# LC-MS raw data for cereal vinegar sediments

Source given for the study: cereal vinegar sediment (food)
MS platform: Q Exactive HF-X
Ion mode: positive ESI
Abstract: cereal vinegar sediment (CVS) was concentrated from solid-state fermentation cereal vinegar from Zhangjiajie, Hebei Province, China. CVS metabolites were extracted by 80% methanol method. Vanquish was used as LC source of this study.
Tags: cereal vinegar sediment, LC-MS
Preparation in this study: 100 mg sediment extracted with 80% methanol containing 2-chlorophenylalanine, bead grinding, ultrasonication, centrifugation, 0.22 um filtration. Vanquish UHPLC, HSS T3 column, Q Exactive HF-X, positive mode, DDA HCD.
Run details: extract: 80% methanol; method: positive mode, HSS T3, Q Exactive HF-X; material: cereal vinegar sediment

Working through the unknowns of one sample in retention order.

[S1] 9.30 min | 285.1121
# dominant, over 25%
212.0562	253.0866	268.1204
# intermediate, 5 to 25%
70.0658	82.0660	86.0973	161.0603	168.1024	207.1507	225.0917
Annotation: Mass differences fit CH4O to 253.0866, C2H4O2 to 225.0917. Fragments with one fitting formula: 86.0973 C5H12N+, 82.0660 C5H8N+, 70.0658 C4H8N+.

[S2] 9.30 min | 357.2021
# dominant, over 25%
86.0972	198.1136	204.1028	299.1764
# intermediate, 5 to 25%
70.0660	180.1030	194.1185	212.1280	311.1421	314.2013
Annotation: Ion formula probably C17H29N2O6+. This ion alone may not settle the call.
Assigned peaks: 70.0660 C4H8N+ | 86.0972 C5H12N+ | 180.1030 C10H14NO2+ | 194.1185 C11H16NO2+ | 198.1136 C10H16NO3+

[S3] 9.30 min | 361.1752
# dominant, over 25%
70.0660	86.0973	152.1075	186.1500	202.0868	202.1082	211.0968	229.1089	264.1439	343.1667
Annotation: Mass differences fit H2O to 343.1667. Fragments with one fitting formula: 152.1075 C9H14NO+, 86.0973 C5H12N+.

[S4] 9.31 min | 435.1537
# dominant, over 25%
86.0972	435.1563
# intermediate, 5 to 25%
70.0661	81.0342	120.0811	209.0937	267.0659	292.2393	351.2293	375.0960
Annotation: Fragments with one fitting formula: 120.0811 C8H10N+, 86.0972 C5H12N+, 81.0342 C5H5O+.

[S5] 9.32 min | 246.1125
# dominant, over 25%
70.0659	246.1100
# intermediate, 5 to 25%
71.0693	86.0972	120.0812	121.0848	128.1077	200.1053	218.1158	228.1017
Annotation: Fragments with one fitting formula: 128.1077 C7H14NO+, 120.0812 C8H10N+, 86.0972 C5H12N+, 70.0659 C4H8N+.

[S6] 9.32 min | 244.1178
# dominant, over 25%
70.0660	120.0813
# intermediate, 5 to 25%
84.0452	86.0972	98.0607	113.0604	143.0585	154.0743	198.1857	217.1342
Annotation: Likely formula C11H17NO5 ([M+H]+, ion C11H18NO5+). Likely class: Carboxylic acids and derivatives.
Assigned peaks: 70.0660 C4H8N+ | 84.0452 C4H6NO+ | 86.0972 C5H12N+ | 98.0607 C5H8NO+ | 113.0604 C6H9O2+ | 120.0813 C8H10N+

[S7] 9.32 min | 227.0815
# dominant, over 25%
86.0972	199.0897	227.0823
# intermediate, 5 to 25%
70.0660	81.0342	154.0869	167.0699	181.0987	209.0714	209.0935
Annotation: Ion formula probably C13H11N2O2+. This scan alone may not settle the call.

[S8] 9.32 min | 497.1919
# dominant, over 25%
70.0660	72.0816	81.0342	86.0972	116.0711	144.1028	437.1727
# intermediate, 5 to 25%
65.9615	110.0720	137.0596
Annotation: Mass differences fit C2H4O2 to 437.1727. Fragments with one fitting formula: 144.1028 C7H14NO2+, 116.0711 C5H10NO2+, 110.0720 C5H8N3+, 86.0972 C5H12N+, 81.0342 C5H5O+, 72.0816 C4H10N+.

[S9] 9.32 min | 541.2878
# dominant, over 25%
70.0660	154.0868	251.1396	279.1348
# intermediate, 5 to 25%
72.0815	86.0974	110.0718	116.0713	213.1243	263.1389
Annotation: Fragments with one fitting formula: 154.0868 C8H12NO2+, 116.0713 C5H10NO2+, 110.0718 C5H8N3+, 86.0974 C5H12N+, 72.0815 C4H10N+, 70.0660 C4H8N+.

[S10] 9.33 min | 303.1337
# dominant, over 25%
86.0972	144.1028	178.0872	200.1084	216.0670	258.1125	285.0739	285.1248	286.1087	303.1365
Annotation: Likely formula C16H18N2O4 ([M+H]+, ion C16H19N2O4+).
Assigned peaks: 86.0972 C5H12N+ | 144.1028 C7H14NO2+ | 178.0872 C10H12NO2+ | 200.1084 C13H14NO+ | 216.0670 C12H10NO3+ loss of C4H9NO | 285.1248 C16H17N2O3+ loss of H2O | 286.1087 C16H16NO4+ loss of NH3 | 303.1365 precursor

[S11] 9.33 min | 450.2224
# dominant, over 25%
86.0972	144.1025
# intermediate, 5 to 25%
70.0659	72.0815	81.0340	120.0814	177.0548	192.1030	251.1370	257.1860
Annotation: Fragments with one fitting formula: 144.1025 C7H14NO2+, 120.0814 C8H10N+, 86.0972 C5H12N+, 81.0340 C5H5O+, 72.0815 C4H10N+, 70.0659 C4H8N+.

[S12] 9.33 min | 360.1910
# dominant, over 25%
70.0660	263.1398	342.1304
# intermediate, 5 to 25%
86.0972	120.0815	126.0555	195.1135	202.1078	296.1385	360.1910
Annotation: [M+H]+ of C19H25N3O4; a weak lead is Pro-Pro-Phe, O=C(O)C(Cc1ccccc1)NC(=O)C1CCCN1C(=O)C1CCCN1 or something close to it. Likely class: Polypeptides.
Possible structures for C19H25N3O4 [M+H]+ (probability): Pro-Pro-Phe, O=C(O)C(Cc1ccccc1)NC(=O)C1CCCN1C(=O)C1CCCN1 (49%) | not listed (51%)
Assigned peaks: 70.0660 C4H8N+ | 86.0972 C5H12N+ | 120.0815 C8H10N+ | 126.0555 C6H8NO2+ | 195.1135 C10H15N2O2+ | 202.1078 C9H16NO4+ | 263.1398 C14H19N2O3+ loss of C5H7NO | 360.1910 precursor

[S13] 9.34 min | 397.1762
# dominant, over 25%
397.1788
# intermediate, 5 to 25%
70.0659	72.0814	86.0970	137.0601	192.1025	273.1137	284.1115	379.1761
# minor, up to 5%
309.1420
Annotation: Fragments with one fitting formula: 86.0970 C5H12N+, 72.0814 C4H10N+, 70.0659 C4H8N+. Tentative formulas, best first: C22H25N2O5+ 0.17.

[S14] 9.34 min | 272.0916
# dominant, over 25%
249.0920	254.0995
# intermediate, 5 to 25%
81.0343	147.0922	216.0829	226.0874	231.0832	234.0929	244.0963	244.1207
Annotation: Ion formula probably C15H14NO4+. This ion alone may not settle the call.

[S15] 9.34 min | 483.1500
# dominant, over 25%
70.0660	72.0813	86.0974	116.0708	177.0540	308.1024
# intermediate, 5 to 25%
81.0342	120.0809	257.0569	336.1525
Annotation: Fragments with one fitting formula: 120.0809 C8H10N+, 116.0708 C5H10NO2+, 86.0974 C5H12N+, 81.0342 C5H5O+, 72.0813 C4H10N+, 70.0660 C4H8N+.

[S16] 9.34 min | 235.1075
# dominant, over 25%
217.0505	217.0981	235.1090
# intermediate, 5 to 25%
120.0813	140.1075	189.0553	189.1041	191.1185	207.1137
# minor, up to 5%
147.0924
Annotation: The ion is C12H15N2O3+.
Assigned peaks: 120.0813 C8H10N+ | 147.0924 C9H11N2+ loss of C3H4O3 | 189.0553 C11H9O3+ loss of CH6N2 | 189.1041 C11H13N2O+ loss of CH2O2 | 191.1185 C11H15N2O+ loss of CO2 | 207.1137 C11H15N2O2+ loss of CO | 217.0981 C12H13N2O2+ loss of H2O | 235.1090 precursor

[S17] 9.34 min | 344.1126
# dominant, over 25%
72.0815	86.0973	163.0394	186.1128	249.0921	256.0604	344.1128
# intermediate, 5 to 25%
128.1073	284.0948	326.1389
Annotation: Fragments with one fitting formula: 128.1073 C7H14NO+, 86.0973 C5H12N+, 72.0815 C4H10N+.

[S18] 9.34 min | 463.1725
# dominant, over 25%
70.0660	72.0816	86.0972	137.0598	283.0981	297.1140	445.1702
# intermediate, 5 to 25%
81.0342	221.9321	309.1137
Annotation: Fragments with one fitting formula: 86.0972 C5H12N+, 81.0342 C5H5O+, 72.0816 C4H10N+, 70.0660 C4H8N+.

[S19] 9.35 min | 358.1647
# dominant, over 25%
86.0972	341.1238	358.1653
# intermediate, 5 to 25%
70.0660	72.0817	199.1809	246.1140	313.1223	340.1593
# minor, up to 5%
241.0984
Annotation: Fragments with one fitting formula: 86.0972 C5H12N+, 70.0660 C4H8N+.

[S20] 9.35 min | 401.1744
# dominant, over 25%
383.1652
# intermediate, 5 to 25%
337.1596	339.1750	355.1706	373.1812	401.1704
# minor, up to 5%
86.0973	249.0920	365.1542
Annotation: Mass differences fit H2O to 383.1652, CH2O2 to 355.1706, CH2O2 + H2O to 337.1596. Tentative formulas, best first: C18H29N2O6S+ 0.42.

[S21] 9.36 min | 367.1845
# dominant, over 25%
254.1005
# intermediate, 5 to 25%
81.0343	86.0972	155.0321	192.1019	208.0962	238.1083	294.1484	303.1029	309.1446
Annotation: Ion formula probably C16H28N2NaO6+. This ion alone may not settle the call.
Assigned peaks: 81.0343 C5H5O+ | 86.0972 C5H12N+ | 155.0321 C5H8NaO4+ | 192.1019 C11H14NO2+ | 208.0962 C9H15NNaO3+ | 238.1083 C12H16NO4+ | 254.1005 C10H17NNaO5+ | 294.1484 C16H22O5+•

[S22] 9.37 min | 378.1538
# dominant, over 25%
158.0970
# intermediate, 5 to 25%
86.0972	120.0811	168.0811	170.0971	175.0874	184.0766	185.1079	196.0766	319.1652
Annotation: Fragments with one fitting formula: 170.0971 C12H12N+, 158.0970 C11H12N+, 120.0811 C8H10N+, 86.0972 C5H12N+.

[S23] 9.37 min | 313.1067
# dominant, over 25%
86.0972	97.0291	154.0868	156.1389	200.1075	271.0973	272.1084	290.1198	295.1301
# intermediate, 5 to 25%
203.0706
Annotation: Mass differences fit C2H2O to 271.0973. Fragments with one fitting formula: 156.1389 C9H18NO+, 154.0868 C8H12NO2+, 97.0291 C5H5O2+, 86.0972 C5H12N+.

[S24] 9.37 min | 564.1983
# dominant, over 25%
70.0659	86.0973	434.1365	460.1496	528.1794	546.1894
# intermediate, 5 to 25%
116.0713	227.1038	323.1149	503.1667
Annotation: Mass differences fit H2O to 546.1894, 2 H2O to 528.1794. Fragments with one fitting formula: 116.0713 C5H10NO2+, 86.0973 C5H12N+, 70.0659 C4H8N+. Tentative formulas, best first: C30H34N3O4S2+ 0.17.

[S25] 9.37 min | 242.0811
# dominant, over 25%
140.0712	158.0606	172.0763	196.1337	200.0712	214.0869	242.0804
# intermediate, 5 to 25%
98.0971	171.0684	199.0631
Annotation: Mass differences fit CO to 214.0869, C2H2O to 200.0712. Fragments with one fitting formula: 140.0712 C7H10NO2+, 98.0971 C6H12N+.

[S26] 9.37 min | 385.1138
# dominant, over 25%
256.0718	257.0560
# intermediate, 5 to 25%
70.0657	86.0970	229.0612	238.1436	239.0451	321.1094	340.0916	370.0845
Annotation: Mass differences fit C5H7NO3 to 256.0718. Fragments with one fitting formula: 86.0970 C5H12N+, 70.0657 C4H8N+.

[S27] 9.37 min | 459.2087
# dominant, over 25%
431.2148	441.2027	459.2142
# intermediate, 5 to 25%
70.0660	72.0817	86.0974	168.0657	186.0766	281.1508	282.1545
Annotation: Mass differences fit CO to 431.2148. Fragments with one fitting formula: 70.0660 C4H8N+.

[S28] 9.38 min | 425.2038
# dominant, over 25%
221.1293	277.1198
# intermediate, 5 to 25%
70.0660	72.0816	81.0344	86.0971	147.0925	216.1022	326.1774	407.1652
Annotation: Fragments with one fitting formula: 147.0925 C9H11N2+, 86.0971 C5H12N+, 81.0344 C5H5O+, 72.0816 C4H10N+, 70.0660 C4H8N+.

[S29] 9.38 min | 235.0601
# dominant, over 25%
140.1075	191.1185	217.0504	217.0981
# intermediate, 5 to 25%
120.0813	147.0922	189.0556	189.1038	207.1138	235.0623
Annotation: Mass differences fit H2O to 217.0504, CH2O2 to 189.0556.

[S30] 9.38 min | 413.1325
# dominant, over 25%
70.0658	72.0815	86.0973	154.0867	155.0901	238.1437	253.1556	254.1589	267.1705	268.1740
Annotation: Fragments with one fitting formula: 154.0867 C8H12NO2+, 86.0973 C5H12N+, 72.0815 C4H10N+, 70.0658 C4H8N+.

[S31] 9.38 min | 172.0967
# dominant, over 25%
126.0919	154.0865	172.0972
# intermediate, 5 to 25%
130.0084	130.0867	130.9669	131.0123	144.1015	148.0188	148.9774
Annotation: Likely formula C8H13NO3 ([M+H]+, ion C8H14NO3+).

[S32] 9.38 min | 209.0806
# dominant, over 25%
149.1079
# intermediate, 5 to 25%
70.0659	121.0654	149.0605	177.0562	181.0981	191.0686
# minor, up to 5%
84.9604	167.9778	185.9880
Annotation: Fragments with one fitting formula: 121.0654 C8H9O+, 70.0659 C4H8N+.

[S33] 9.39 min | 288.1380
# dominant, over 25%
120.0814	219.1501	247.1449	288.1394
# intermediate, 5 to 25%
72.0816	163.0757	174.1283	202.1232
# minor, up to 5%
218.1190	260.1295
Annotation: Fragments with one fitting formula: 174.1283 C12H16N+, 120.0814 C8H10N+, 72.0816 C4H10N+.

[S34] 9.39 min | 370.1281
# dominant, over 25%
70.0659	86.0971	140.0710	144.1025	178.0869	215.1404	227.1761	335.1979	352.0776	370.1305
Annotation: Tentative formulas, best first: C20H20NO6+ 0.59. The first would be C20H19NO6 as [M+H]+. Assuming C20H20NO6+: fragments: 178.0869 C10H12NO2+, 140.0710 C7H10NO2+, 86.0971 C5H12N+, 70.0659 C4H8N+.
